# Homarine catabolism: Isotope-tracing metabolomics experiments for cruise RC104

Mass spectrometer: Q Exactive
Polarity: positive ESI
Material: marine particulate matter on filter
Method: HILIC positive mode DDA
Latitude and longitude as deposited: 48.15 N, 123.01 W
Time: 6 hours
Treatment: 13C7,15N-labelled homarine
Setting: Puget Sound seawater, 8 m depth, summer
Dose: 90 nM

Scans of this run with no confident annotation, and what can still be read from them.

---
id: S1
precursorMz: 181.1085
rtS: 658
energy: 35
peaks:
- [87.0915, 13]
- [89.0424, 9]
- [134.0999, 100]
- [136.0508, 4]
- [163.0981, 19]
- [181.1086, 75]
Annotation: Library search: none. No confident formula. Precursor loses H2O to 163.0981. Small ions: 163.0981 C8H11N4+, 87.0915 C4H11N2+.

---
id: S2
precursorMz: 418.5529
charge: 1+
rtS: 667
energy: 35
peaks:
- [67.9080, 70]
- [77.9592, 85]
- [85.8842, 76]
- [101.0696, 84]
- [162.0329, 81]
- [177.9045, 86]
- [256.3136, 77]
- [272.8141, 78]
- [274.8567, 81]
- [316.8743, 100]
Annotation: Reads as inorganic or metal-containing ion.

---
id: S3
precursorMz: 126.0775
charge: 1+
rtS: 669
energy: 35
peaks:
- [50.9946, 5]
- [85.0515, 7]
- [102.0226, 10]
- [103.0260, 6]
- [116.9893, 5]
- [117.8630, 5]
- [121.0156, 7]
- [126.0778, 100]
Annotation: Tentative composition C4H8N5+. This spectrum alone may not be enough to confirm it. The spectrum may be mixed.

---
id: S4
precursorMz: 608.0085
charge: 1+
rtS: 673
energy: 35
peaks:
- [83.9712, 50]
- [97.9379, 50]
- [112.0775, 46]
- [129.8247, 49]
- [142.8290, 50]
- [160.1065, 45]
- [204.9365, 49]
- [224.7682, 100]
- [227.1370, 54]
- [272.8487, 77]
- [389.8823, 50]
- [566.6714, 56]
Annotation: Reads as inorganic or metal-containing ion.

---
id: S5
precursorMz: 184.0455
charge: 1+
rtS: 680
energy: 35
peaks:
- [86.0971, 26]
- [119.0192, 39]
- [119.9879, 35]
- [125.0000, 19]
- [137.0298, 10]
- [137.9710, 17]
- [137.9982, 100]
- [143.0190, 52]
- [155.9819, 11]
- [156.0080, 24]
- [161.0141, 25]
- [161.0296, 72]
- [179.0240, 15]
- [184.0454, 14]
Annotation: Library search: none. No confident formula. The spectrum may be mixed.

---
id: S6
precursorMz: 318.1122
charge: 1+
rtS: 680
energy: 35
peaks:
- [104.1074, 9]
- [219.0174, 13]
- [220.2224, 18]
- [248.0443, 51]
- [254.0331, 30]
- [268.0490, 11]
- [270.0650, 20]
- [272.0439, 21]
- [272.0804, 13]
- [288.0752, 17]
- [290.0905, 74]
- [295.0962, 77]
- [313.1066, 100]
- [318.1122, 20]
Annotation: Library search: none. No confident formula. Small ions: 104.1074 C5H14NO+.

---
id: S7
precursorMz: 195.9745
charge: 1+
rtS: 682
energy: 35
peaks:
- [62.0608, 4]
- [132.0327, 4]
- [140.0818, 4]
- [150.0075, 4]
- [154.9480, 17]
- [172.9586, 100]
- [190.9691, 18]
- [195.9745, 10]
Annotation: Reads as inorganic or metal-containing ion.

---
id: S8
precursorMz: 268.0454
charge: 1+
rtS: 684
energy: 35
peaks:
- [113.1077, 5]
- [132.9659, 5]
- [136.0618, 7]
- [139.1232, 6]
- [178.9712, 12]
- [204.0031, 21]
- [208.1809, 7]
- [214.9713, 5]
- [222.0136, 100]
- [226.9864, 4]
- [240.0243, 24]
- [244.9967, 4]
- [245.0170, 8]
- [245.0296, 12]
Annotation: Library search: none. No confident formula.

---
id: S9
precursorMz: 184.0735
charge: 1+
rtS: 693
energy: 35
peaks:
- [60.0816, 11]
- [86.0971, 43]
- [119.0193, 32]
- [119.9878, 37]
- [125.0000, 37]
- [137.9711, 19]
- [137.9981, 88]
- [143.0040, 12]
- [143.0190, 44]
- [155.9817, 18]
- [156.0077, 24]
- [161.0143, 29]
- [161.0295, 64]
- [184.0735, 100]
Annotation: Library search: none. No confident formula. Precursor loses C3H9N to 125.0000, H3PO4 to 86.0971. Small ions: 86.0971 C5H12N+. The spectrum may be mixed.

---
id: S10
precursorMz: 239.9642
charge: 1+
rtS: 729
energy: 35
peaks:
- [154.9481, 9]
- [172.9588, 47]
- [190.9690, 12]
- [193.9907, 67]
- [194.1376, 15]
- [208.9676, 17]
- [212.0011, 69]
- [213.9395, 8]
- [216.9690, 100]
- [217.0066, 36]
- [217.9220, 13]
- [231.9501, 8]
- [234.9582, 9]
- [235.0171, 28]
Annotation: Reads as inorganic or metal-containing ion.

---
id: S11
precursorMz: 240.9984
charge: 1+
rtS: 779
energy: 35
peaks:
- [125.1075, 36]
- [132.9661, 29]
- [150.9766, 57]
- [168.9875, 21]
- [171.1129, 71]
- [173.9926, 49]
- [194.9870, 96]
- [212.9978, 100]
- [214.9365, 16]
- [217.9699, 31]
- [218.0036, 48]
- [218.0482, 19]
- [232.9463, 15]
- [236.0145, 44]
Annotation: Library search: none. No confident formula.

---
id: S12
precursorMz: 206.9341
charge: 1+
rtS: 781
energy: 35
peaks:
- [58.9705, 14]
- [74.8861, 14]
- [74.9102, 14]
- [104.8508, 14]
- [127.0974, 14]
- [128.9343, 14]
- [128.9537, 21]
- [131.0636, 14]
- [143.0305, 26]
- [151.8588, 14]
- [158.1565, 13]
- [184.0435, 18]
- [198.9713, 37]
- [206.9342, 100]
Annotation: Reads as inorganic or metal-containing ion.

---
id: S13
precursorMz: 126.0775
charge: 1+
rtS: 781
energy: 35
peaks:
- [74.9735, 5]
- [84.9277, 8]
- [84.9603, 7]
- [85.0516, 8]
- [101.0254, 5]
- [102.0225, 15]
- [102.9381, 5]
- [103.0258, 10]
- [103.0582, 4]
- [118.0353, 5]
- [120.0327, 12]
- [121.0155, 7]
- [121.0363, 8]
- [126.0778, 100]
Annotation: Composition C4H8N5+; not identified further. The spectrum may be mixed.

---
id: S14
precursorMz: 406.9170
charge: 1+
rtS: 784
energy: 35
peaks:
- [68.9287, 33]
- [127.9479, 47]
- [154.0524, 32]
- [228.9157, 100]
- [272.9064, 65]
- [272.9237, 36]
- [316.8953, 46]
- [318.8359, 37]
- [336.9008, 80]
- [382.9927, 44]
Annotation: Reads as inorganic or metal-containing ion.

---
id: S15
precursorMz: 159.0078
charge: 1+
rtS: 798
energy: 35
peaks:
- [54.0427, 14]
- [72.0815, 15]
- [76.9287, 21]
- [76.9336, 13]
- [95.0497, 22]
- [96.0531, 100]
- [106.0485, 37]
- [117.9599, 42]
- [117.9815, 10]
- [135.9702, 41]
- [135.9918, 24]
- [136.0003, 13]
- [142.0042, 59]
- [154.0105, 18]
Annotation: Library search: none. No confident formula. The spectrum may be mixed.

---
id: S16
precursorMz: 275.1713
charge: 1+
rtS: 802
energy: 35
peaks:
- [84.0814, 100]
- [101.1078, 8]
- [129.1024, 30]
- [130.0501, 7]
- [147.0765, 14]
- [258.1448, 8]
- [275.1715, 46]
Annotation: Fragments: 129.1024 C6H13N2O+, 84.0814 C5H10N+. Tentatively Lys-Gln, NCCCCC(N)C(=O)NC(CCC(N)=O)C(=O)O or a related isomer (C11H22N4O4, [M+H]+). Likely class: Carboxylic acids and derivatives.
Chance of each structure for C11H22N4O4 [M+H]+: Lys-Gln, NCCCCC(N)C(=O)NC(CCC(N)=O)C(=O)O: 60%; not listed: 40%

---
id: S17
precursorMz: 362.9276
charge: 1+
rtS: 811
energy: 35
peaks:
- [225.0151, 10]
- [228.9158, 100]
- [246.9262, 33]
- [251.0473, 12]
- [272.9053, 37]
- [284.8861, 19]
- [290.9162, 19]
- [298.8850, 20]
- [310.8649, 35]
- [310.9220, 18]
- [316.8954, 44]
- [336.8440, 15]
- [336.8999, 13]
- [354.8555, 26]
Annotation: Reads as inorganic or metal-containing ion.

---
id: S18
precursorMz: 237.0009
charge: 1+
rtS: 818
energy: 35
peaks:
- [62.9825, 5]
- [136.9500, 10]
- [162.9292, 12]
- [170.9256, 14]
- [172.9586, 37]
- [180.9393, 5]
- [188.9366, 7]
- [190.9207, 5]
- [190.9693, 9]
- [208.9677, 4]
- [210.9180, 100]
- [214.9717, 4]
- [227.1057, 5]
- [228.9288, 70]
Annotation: Reads as inorganic or metal-containing ion.

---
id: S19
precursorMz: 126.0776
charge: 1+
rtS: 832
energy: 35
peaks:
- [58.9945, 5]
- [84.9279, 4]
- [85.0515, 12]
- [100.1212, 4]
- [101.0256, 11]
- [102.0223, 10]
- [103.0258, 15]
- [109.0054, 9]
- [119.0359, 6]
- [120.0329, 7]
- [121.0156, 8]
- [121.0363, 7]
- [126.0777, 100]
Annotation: Composition C4H8N5+; not identified further. The spectrum may be mixed.

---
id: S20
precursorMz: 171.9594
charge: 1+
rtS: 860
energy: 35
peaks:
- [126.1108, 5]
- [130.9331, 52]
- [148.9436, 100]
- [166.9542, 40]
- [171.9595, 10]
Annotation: Reads as inorganic or metal-containing ion.

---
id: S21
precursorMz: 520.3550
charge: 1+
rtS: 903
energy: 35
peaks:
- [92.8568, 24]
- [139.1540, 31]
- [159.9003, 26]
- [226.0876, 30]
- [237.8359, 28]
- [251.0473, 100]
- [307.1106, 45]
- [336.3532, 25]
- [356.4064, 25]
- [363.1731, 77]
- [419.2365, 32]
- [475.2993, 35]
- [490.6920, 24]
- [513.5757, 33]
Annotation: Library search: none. Formula candidates: C30H51NO4P+ (45% of fragment height). Precursor loses C2H7N to 475.2993.

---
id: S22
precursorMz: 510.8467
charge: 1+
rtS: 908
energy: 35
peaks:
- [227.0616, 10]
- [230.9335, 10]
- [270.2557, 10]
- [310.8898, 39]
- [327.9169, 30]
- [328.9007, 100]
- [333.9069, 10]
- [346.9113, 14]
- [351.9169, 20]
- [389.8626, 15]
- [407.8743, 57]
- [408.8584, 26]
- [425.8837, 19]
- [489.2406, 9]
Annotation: Reads as inorganic or metal-containing ion.

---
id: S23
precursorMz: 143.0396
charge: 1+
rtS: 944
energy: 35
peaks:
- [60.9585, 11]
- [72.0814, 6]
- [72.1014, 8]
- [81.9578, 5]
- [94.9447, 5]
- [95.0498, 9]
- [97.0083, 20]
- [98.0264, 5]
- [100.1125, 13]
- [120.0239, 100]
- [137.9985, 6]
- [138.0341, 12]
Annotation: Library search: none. No confident formula. Small ions: 95.0498 C6H7O+. The spectrum may be mixed.

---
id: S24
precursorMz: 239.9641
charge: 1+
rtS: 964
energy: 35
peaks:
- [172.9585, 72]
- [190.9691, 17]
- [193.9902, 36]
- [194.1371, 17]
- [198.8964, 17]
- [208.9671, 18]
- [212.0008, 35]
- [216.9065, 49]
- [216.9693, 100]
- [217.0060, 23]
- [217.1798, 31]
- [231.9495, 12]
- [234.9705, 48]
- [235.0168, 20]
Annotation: Reads as inorganic or metal-containing ion.

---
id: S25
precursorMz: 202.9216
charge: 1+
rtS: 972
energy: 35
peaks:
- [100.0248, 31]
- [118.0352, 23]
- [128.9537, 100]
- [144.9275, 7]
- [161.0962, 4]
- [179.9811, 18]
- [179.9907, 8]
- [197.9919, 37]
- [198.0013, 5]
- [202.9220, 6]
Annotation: Reads as inorganic or metal-containing ion. The spectrum may be mixed.

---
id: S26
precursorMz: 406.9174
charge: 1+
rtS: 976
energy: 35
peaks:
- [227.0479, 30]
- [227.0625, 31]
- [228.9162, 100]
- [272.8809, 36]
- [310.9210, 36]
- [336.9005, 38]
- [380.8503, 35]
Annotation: Reads as inorganic or metal-containing ion.

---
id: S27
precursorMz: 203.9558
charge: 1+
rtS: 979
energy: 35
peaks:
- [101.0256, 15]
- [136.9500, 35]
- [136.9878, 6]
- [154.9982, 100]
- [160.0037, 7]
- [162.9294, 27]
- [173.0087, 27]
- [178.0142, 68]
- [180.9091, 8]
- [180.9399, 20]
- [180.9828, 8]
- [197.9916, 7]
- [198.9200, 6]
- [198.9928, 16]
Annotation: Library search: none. No confident formula.

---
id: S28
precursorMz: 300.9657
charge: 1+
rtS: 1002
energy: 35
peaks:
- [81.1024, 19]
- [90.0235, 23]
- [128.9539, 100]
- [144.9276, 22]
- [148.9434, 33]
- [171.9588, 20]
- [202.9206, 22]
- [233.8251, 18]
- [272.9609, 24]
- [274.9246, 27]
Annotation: Reads as inorganic or metal-containing ion.

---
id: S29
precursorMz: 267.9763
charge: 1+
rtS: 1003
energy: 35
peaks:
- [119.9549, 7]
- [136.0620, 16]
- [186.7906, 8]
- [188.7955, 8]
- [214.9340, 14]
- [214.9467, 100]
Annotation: Reads as inorganic or metal-containing ion.
